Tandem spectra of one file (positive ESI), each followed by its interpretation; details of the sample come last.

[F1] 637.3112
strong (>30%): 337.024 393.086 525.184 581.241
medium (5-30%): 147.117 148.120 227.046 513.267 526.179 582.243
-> Ion formula probably C33H51O8P2+. Confidence 0.58. Elutes at 6.2 min.
Peak formulas, by exact mass: 147.117 C11H15+; 393.086 C15H23O8P2+; 525.184 C25H35O8P2+; 581.241 C29H43O8P2+
Ranked candidates for C33H50O8P2 [M+H]+: CC(C)(C)c1ccc(OP2(=O)OCC3(CO2)COP(=O)(Oc2ccc(C(C)(C)C)cc2C(C)(C)C)OC3)c(C(C)(C)C)c1: 0.47; not listed: 0.53

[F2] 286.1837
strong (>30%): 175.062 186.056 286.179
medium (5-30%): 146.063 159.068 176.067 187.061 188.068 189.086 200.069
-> Probably not a sample metabolite as such: calcium adduct ion, CaC15H29NNa+. Confidence 0.79. Elutes at 6.5 min.

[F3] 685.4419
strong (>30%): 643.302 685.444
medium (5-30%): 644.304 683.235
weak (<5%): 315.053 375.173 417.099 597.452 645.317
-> Ion formula probably C42H63NaO4P+. This ion alone may not settle the call. Much of the strong signal is not assigned to this ion. Elutes at 7.0 min.

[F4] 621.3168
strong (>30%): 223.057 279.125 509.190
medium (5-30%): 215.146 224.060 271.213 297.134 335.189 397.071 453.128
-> The ion is C33H51O7P2+. A better scan would help confirm this. Elutes at 7.0 min.

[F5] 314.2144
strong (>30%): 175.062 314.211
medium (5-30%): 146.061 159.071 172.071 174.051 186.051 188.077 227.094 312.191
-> Likely metal adduct ion. Confidence 0.77. Elutes at 7.4 min.

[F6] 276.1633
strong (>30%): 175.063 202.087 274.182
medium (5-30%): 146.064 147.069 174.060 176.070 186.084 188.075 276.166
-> Ion formula probably C16H22NO3+. Confidence 0.67. Elutes at 7.4 min.
Peak formulas, by exact mass: 176.070 C10H10NO2+; 202.087 C12H12NO2+

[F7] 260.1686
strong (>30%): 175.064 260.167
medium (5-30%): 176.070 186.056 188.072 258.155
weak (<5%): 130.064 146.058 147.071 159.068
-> Likely formula C16H21NO2 ([M+H]+, ion C16H22NO2+). Confidence 0.76. Elutes at 7.5 min.
Peak formulas, by exact mass: 130.064 C9H8N+; 146.058 C9H8NO+; 176.070 C10H10NO2+; 188.072 C11H10NO2+; 260.167 C16H22NO2+ precursor
Ranked candidates for C16H21NO2 [M+H]+: 2-heptyl-3-hydroxy-4(1H)-Quinolone, CCCCCCCc1nc2ccccc2c(O)c1O: 0.25; not listed: 0.75

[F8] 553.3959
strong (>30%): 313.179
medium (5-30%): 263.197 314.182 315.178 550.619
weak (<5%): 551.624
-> Likely formula C30H58O5S ([M+Na]+, ion C30H58NaO5S+). Confidence 0.70. Elutes at 7.7 min.
Peak formulas, by exact mass: 263.197 C15H28NaO2+; 313.179 C15H30NaO3S+
Ranked candidates for C30H58O5S [M+Na]+: Didodecyl 3,3'-sulphinylbispropionate, CCCCCCCCCCCCOC(=O)CC[S+]([O-])CCC(=O)OCCCCCCCCCCCC: 0.37; not listed: 0.63

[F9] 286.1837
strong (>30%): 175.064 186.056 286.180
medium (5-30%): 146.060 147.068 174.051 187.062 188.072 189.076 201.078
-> Probably not a sample metabolite as such: calcium adduct ion, CaC17H28N+. Confidence 0.73. Elutes at 7.7 min.

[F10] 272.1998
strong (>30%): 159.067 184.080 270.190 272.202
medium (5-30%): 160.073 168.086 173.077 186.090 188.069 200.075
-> Ion formula probably C18H26NO+. A better scan would help confirm this. Elutes at 7.8 min.

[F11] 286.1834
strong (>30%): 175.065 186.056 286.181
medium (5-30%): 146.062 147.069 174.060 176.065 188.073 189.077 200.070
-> Probably not a sample metabolite as such: calcium adduct ion, CaC15H29NNa+. Confidence 0.79. Elutes at 8.1 min.

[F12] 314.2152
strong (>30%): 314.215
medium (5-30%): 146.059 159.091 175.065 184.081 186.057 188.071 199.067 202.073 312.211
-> Ion formula probably C20H28NO2+. A better scan would help confirm this. Elutes at 8.2 min.

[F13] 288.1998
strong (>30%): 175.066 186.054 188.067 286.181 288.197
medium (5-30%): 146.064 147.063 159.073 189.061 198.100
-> Probably not a sample metabolite as such: calcium adduct ion, CaC17H30N+. Confidence 0.56. Elutes at 8.5 min.

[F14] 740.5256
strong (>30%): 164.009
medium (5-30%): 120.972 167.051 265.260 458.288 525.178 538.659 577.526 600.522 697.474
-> A weak lead: PE 34:1, C39H76NO8P, [M+Na]+. A better scan would help confirm this. Confidence 0.60. Elutes at 8.5 min.
Peak formulas, by exact mass: 164.009 C2H8NNaO4P+; 167.051 C12H7O+; 458.288 C20H45NO8P+; 577.526 C34H74O4P+; 697.474 C37H71NaO8P+

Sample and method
Organism: Pseudomonas aeruginosa
Instrument: microTOF LC
Study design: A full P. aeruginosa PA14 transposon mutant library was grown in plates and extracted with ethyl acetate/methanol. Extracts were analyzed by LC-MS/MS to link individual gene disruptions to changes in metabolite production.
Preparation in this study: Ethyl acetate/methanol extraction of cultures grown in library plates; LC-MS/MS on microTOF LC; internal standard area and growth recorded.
Strain: PA14
Genotype: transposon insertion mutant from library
Extract: ethyl acetate/methanol
Dataset: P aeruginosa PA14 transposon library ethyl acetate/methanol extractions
